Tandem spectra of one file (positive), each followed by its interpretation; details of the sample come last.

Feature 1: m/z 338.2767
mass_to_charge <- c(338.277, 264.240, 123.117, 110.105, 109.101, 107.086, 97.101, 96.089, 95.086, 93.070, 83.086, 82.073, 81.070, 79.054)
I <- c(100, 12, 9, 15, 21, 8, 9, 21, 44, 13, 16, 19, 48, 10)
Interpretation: Ion formula C21H37O3+; adduct and structure open. What was isolated is the M+1 isotope of that ion. (p = 0.94). Observed at 11.6 min.

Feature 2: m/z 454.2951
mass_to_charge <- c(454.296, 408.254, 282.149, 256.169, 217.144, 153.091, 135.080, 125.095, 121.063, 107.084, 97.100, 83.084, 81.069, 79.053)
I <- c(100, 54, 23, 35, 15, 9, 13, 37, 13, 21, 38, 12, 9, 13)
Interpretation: Precursor loses C2H6O to 408.254. Low-mass fragments fit 135.080 C9H11O+. Observed at 13.0 min.

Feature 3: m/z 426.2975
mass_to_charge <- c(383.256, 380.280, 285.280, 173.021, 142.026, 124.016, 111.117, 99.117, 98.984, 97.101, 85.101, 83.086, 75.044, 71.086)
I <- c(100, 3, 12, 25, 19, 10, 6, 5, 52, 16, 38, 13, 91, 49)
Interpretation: Tentatively the lipid LPE O-15:0 (C20H44NO6P, [M+H]+). (p = 0.64). Observed at 12.0 min.
Peak assignments: 71.086: C5H11+ | 75.044: C3H7O2+ | 83.086: C6H11+ | 85.101: C6H13+ | 97.101: C7H13+ | 98.984: H4O4P+ | 99.117: C7H15+ | 111.117: C8H15+ | 124.016: C2H7NO3P+ | 142.026: C2H9NO4P+ | 173.021: C3H10O6P+ | 383.256: C18H40O6P+ (C2H5N lost)

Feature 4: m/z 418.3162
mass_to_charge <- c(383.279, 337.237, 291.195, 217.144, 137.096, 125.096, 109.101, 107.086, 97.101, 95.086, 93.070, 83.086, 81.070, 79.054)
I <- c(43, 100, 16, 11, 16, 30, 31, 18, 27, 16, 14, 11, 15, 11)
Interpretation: Best ion formula, uncertain: C22H44NO6+. (p = 0.55). Observed at 13.0 min.
Peak assignments: 79.054: C6H7+ | 81.070: C6H9+ | 83.086: C6H11+ | 93.070: C7H9+ | 95.086: C7H11+ | 97.101: C7H13+ | 107.086: C8H11+ | 109.101: C8H13+ | 125.096: C8H13O+ | 137.096: C9H13O+ | 217.144: C11H21O4+ | 337.237: C20H33O4+ (C2H11NO2 lost) | 383.279: C22H39O5+ (H2O + NH3 lost)

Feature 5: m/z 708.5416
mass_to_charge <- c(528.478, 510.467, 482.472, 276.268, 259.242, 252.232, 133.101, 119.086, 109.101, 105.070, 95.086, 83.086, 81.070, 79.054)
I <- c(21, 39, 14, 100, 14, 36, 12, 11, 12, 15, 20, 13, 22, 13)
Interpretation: Tentatively the lipid HexCer 35:4;O2 (C41H73NO8, [M+H]+). (p = 0.54). Observed at 12.3 min.
Peak assignments: 79.054: C6H7+ | 81.070: C6H9+ | 83.086: C6H11+ | 95.086: C7H11+ | 105.070: C8H9+ | 109.101: C8H13+ | 119.086: C9H11+ | 133.101: C10H13+ | 252.232: C16H30NO+ | 259.242: C19H31+ | 276.268: C19H34N+ | 482.472: C34H60N+ | 510.467: C35H60NO+ (C6H14O7 lost) | 528.478: C35H62NO2+ (C6H12O6 lost)

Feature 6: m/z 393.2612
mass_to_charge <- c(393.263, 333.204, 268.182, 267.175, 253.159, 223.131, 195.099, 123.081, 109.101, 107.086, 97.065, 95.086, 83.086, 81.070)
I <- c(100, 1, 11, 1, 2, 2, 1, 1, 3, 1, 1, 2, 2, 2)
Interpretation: Ion formula C21H38NaO5+; adduct and structure open. This ion alone may not settle the call. Observed at 12.4 min.

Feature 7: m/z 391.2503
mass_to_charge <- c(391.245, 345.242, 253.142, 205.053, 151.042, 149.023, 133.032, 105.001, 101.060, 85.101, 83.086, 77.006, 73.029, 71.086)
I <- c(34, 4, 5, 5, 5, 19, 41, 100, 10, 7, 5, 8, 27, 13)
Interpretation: C20H39O5S+; most likely C20H38O5S as [M+H]+. No structure assigned. Class: Carboxylic acids and derivatives. (p = 0.82). Observed at 13.5 min.
Peak assignments: 71.086: C5H11+ | 73.029: C3H5O2+ | 77.006: C2H5OS+ | 83.086: C6H11+ | 85.101: C6H13+ | 101.060: C5H9O2+ | 105.001: C3H5O2S+ | 133.032: C5H9O2S+ | 151.042: C5H11O3S+ | 205.053: C8H13O4S+ (C12H26O lost)

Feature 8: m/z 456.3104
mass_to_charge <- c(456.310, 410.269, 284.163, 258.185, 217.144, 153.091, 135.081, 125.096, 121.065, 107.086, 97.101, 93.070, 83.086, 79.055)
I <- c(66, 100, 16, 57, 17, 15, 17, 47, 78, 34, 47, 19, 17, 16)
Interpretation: Best ion formula, uncertain: C28H42NO4+. (p = 0.89). Observed at 13.7 min.
Peak assignments: 79.055: C6H7+ | 83.086: C6H11+ | 93.070: C7H9+ | 97.101: C7H13+ | 107.086: C8H11+ | 121.065: C8H9O+ | 125.096: C8H13O+ | 135.081: C9H11O+ | 153.091: C9H13O2+ | 217.144: C11H21O4+ | 258.185: C17H24NO+ (C11H18O3 lost) | 284.163: C18H22NO2+ (C10H20O2 lost) | 410.269: C26H36NO3+ (C2H6O lost) | 456.310: precursor

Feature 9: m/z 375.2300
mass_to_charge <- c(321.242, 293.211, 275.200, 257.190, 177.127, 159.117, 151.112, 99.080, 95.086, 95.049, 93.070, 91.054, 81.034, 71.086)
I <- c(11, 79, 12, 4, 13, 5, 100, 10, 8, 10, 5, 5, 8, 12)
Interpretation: Low-mass fragments fit 159.117 C12H15+, 151.112 C10H15O+, 99.080 C6H11O+, 95.086 C7H11+, 95.049 C6H7O+, 93.070 C7H9+, 81.034 C5H5O+, 71.086 C5H11+. Observed at 12.9 min.

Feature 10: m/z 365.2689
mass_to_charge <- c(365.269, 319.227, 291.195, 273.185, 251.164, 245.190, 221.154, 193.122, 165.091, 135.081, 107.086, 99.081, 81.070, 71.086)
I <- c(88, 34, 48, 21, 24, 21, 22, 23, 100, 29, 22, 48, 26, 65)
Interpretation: Best ion formula, uncertain: C22H37O4+. (p = 0.53). Observed at 13.4 min.
Peak assignments: 71.086: C5H11+ | 81.070: C6H9+ | 99.081: C6H11O+ | 107.086: C8H11+ | 135.081: C9H11O+ | 165.091: C10H13O2+ | 193.122: C12H17O2+ (C10H20O2 lost) | 221.154: C14H21O2+ (C8H16O2 lost) | 245.190: C17H25O+ (C5H12O3 lost) | 251.164: C15H23O3+ (C7H14O lost) | 291.195: C18H27O3+ (C4H10O lost) | 319.227: C20H31O3+ (C2H6O lost) | 365.269: precursor

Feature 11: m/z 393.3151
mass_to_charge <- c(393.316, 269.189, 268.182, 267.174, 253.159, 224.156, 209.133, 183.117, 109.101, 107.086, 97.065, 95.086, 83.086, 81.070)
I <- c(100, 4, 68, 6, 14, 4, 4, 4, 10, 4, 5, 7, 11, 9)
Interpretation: [M+H]+ of C28H40O; best candidate, uncertain: Ergosta-4,6,8(14),22-tetraen-3-one, CC(C)C(C)C=CC(C)C1CCC2=C3C=CC4=CC(=O)CCC4(C)C3CCC21C. (p = 0.63). Observed at 12.1 min.
Peak assignments: 81.070: C6H9+ | 83.086: C6H11+ | 95.086: C7H11+ | 97.065: C6H9O+ | 107.086: C8H11+ | 109.101: C8H13+ | 183.117: C14H15+ | 209.133: C16H17+ (C12H24O lost) | 253.159: C18H21O+ (C10H20 lost) | 267.174: C19H23O+ (C9H18 lost) | 268.182: C19H24O+• | 269.189: C19H25O+ (C9H16 lost) | 393.316: precursor
Chance of each structure for C28H40O [M+H]+: Ergosta-4,6,8(14),22-tetraen-3-one, CC(C)C(C)C=CC(C)C1CCC2=C3C=CC4=CC(=O)CCC4(C)C3CCC21C (0.63) | other (0.37)

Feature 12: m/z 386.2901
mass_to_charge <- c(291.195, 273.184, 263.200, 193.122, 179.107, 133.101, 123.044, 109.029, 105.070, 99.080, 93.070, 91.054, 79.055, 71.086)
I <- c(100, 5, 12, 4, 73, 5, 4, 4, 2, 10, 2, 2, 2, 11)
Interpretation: Best ion formula, uncertain: C21H40NO5+. (p = 0.72). Observed at 13.1 min.
Peak assignments: 71.086: C5H11+ | 99.080: C6H11O+ | 109.029: C6H5O2+ | 123.044: C7H7O2+ | 133.101: C10H13+ | 179.107: C11H15O2+ | 273.184: C18H25O2+ (C3H15NO3 lost) | 291.195: C18H27O3+ (C3H13NO2 lost)
Chance of each structure for C21H36O5 [M+NH4]+: Carboprost, CCCCCC(C)(O)C=CC1C(O)CC(O)C1CC=CCCCC(=O)O (0.30) | CCCCCCCCCC(=O)OCC1(CO)CC(=CCC(C)C)C(=O)O1 (0.08) | CCCCCC(=O)OCC1(CO)CC(=CCC(C(C)C)C(C)C)C(=O)O1 (0.03) | other (0.59)

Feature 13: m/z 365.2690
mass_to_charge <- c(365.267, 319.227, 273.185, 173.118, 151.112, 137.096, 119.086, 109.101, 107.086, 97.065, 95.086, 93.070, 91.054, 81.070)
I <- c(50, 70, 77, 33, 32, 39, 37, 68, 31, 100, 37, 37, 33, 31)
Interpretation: Tentatively the lipid FA 20:4;O2 ethyl ester (C22H36O4, [M+H]+). (p = 0.58). Observed at 12.5 min.
Peak assignments: 81.070: C6H9+ | 91.054: C7H7+ | 93.070: C7H9+ | 95.086: C7H11+ | 97.065: C6H9O+ | 107.086: C8H11+ | 109.101: C8H13+ | 119.086: C9H11+ | 137.096: C9H13O+ | 151.112: C10H15O+ | 173.118: C9H17O3+ (C13H20O lost) | 319.227: C20H31O3+ (C2H6O lost) | 365.267: precursor

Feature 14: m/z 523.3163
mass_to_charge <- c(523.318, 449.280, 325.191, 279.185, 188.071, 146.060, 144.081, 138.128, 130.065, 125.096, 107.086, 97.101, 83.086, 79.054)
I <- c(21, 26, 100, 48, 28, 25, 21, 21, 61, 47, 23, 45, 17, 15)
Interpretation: C31H43N2O5+; most likely C31H42N2O5 as [M+H]+. No structure assigned. (p = 0.86). Observed at 12.9 min.
Peak assignments: 79.054: C6H7+ | 83.086: C6H11+ | 97.101: C7H13+ | 107.086: C8H11+ | 125.096: C8H13O+ | 130.065: C9H8N+ | 138.128: C9H16N+ | 144.081: C10H10N+ | 146.060: C9H8NO+ | 188.071: C11H10NO2+ | 279.185: C19H23N2+ | 325.191: C20H25N2O2+ (C11H18O3 lost) | 449.280: C28H37N2O3+ (C3H6O2 lost) | 523.318: precursor

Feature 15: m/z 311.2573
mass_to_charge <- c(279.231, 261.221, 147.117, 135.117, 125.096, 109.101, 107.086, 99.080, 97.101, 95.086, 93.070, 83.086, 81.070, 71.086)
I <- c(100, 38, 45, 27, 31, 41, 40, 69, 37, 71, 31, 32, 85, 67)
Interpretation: Tentatively the lipid FA 18:2;O methyl ester (C19H34O3, [M+H]+). (p = 0.52). Observed at 13.9 min.
Peak assignments: 71.086: C5H11+ | 81.070: C6H9+ | 83.086: C6H11+ | 93.070: C7H9+ | 95.086: C7H11+ | 97.101: C7H13+ | 99.080: C6H11O+ | 107.086: C8H11+ | 109.101: C8H13+ | 125.096: C8H13O+ (C11H22O2 lost) | 135.117: C10H15+ (C9H20O3 lost) | 147.117: C11H15+ (C8H20O3 lost) | 261.221: C18H29O+ (CH6O2 lost) | 279.231: C18H31O2+ (CH4O lost)

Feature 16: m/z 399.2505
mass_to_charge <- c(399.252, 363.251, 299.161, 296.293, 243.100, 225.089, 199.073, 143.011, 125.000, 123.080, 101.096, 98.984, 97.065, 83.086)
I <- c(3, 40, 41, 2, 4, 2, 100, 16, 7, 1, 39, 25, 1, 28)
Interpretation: Likely Tri(butoxyethyl)phosphate, CCCCOCCOP(=O)(OCCOCCCC)OCCOCCCC (C18H39O7P, [M+H]+). Class: Organic phosphoric acids and derivatives. (p = 0.88). Observed at 12.4 min.
Peak assignments: 83.086: C6H11+ | 98.984: H4O4P+ | 101.096: C6H13O+ (*CCOCCCC) | 125.000: C2H6O4P+ | 143.011: C2H8O5P+ | 199.073: C6H16O5P+ | 299.161: C12H28O6P+ (*OP(=O)(OCCOCCCC)OCCOCCCC) | 399.252: precursor
Chance of each structure for C18H39O7P [M+H]+: Tri(butoxyethyl)phosphate, CCCCOCCOP(=O)(OCCOCCCC)OCCOCCCC (0.88) | other (0.12)

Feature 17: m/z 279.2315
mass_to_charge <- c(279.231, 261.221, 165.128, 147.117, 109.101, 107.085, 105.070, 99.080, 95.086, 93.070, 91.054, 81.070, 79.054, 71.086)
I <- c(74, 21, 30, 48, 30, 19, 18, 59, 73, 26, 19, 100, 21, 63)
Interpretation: Ion formula C18H31O2+; adduct and structure open. Class: Fatty Acyls. (p = 1.00). Observed at 12.9 min.
Peak assignments: 71.086: C5H11+ | 79.054: C6H7+ | 81.070: C6H9+ (C12H22O2 lost) | 91.054: C7H7+ (C11H24O2 lost) | 93.070: C7H9+ (C11H22O2 lost) | 95.086: C7H11+ (C11H20O2 lost) | 99.080: C6H11O+ (C12H20O lost) | 105.070: C8H9+ (C10H22O2 lost) | 107.085: C8H11+ (C10H20O2 lost) | 109.101: C8H13+ (C10H18O2 lost) | 147.117: C11H15+ (C7H16O2 lost) | 165.128: C11H17O+ (C7H14O lost) | 261.221: C18H29O+ (H2O lost) | 279.231: precursor

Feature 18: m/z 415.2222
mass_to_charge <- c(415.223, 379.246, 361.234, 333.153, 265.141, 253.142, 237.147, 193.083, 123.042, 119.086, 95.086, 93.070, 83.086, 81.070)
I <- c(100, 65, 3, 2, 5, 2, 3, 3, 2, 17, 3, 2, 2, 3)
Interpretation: Best ion formula, uncertain: C20H37ClNaO5+. This ion alone may not settle the call. (p = 0.58). Observed at 12.3 min.
Peak assignments: 81.070: C6H9+ | 119.086: C9H11+ | 193.083: C9H14NaO3+ | 265.141: C13H22NaO4+ (C7H15ClO lost) | 379.246: C20H36NaO5+ (HCl lost) | 415.223: precursor

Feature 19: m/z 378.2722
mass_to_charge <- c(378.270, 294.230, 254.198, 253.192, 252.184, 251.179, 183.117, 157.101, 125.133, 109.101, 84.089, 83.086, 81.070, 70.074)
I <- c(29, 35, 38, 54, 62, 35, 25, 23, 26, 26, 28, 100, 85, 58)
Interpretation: Ion formula C23H37O4+; adduct and structure open. What was isolated is the M+1 isotope of that ion. Observed at 13.2 min.

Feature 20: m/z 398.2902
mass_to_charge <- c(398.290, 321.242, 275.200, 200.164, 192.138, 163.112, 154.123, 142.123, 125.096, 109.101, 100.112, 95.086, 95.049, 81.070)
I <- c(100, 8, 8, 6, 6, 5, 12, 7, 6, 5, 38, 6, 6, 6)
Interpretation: Tentative formulas, best first: C22H40NO5+ 0.86. If C22H40NO5+: main product ions: 321.242 C20H33O3+, 200.164 C11H22NO2+, 192.138 C12H18NO+, 163.112 C11H15O+, 154.123 C9H16NO+, 125.096 C8H13O+, 109.101 C8H13+, 95.086 C7H11+, 95.049 C6H7O+, 81.070 C6H9+. Observed at 12.2 min.

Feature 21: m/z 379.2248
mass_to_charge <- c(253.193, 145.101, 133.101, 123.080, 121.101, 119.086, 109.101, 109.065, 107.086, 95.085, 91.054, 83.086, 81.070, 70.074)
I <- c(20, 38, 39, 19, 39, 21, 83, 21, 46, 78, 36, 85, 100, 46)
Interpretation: Tentative formulas, best first: C25H31O3+ 0.11. Low-mass fragments fit 145.101 C11H13+, 133.101 C10H13+, 123.080 C8H11O+, 121.101 C9H13+, 119.086 C9H11+, 109.101 C8H13+, 109.065 C7H9O+, 107.086 C8H11+, 95.085 C7H11+, 91.054 C7H7+, 83.086 C6H11+, 81.070 C6H9+. Often a marker: 91.054 (benzyl or tropylium); isomers are possible. Observed at 12.7 min.

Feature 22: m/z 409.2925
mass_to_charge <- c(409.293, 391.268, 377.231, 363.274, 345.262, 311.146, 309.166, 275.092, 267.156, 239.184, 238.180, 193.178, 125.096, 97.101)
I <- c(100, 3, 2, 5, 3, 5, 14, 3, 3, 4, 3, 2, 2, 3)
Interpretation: Best ion formula, uncertain: C22H42NaO5+. This ion alone may not settle the call. Observed at 12.6 min.

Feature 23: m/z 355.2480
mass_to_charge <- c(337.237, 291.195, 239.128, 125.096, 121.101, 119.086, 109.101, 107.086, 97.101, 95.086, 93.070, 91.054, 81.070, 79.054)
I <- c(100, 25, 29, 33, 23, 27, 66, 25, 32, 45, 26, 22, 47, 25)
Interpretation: Tentatively the lipid FA 18:3;O3 ethyl ester (C20H34O5, [M+H]+). (p = 0.58). Observed at 11.8 min.
Peak assignments: 79.054: C6H7+ | 81.070: C6H9+ | 91.054: C7H7+ | 93.070: C7H9+ | 95.086: C7H11+ | 97.101: C7H13+ | 107.086: C8H11+ | 109.101: C8H13+ | 119.086: C9H11+ | 121.101: C9H13+ | 125.096: C8H13O+ | 239.128: C13H19O4+ (C7H16O lost) | 291.195: C18H27O3+ (C2H8O2 lost) | 337.237: C20H33O4+ (H2O lost)

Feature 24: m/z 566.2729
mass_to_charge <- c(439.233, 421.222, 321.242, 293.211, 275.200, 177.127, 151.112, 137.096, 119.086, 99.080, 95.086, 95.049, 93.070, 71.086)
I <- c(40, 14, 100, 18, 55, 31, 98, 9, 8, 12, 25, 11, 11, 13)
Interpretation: Tentative formulas, best first: C25H45NO11P+ 0.43; C32H40NO8+ 0.11. Low-mass fragments fit 151.112 C10H15O+, 137.096 C9H13O+, 119.086 C9H11+, 99.080 C6H11O+, 95.086 C7H11+, 95.049 C6H7O+, 93.070 C7H9+, 71.086 C5H11+. Observed at 12.4 min.

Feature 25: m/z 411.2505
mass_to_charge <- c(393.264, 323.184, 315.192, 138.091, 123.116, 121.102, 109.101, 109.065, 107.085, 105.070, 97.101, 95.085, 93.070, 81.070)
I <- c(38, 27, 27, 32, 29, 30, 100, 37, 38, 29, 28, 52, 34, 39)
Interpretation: C21H40KO5+; most likely C21H40O5 as [M+K]+. No structure assigned. This ion alone may not settle the call. (p = 0.83). Observed at 12.0 min.
Peak assignments: 81.070: C6H9+ | 93.070: C7H9+ | 95.085: C7H11+ | 97.101: C7H13+ | 105.070: C8H9+ | 107.085: C8H11+ | 109.065: C7H9O+ | 109.101: C8H13+ | 121.102: C9H13+ | 123.116: C9H15+ | 315.192: C15H32KO4+ (C6H8O lost)

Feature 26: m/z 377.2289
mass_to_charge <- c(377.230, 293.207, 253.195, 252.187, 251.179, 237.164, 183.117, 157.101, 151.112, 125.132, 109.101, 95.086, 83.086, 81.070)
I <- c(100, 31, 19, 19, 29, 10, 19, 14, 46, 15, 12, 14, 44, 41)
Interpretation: Best ion formula, uncertain: C20H34NaO5+. A better scan would help confirm this. (p = 0.74). Observed at 12.9 min.
Peak assignments: 81.070: C6H9+ | 83.086: C6H11+ | 95.086: C7H11+ | 109.101: C8H13+ | 125.132: C9H17+ | 151.112: C10H15O+ | 157.101: C12H13+ | 183.117: C14H15+ (C6H19NaO5 lost) | 237.164: C18H21+ (C2H13NaO5 lost) | 251.179: C19H23+ (CH11NaO5 lost) | 252.187: C19H24+• | 253.195: C19H25+ (CH9NaO5 lost) | 377.230: precursor

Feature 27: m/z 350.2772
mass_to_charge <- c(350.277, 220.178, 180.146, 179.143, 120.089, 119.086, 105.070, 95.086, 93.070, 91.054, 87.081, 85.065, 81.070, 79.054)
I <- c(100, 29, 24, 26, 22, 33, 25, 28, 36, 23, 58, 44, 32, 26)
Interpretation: Ion formula C22H37O3+; adduct and structure open. What was isolated is the M+1 isotope of that ion. (p = 0.97). Observed at 13.1 min.

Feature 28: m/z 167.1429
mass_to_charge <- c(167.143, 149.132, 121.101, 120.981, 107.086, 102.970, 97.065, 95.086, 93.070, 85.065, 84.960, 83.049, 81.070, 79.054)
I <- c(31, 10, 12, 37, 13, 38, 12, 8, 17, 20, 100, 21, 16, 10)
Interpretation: Ion formula C11H19O+; adduct and structure open. Much of the strong signal is not assigned to this ion. Observed at 11.5 min.

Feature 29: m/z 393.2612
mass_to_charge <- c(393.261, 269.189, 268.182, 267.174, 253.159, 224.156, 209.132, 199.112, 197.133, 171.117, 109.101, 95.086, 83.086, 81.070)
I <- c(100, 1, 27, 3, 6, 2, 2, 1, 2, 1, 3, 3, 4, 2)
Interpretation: Best ion formula, uncertain: C21H38NaO5+. This ion alone may not settle the call. Observed at 11.9 min.

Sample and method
Sample origin: Solanum lycopersicum
Instrument: Q Exactive
Study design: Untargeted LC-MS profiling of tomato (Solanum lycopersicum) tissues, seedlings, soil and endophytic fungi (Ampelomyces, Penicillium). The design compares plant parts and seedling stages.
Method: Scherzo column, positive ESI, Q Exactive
Material: Roots
Extract: methanol-water (1:1)
Dataset: Tomato Endophyte Positive Mode
Accession: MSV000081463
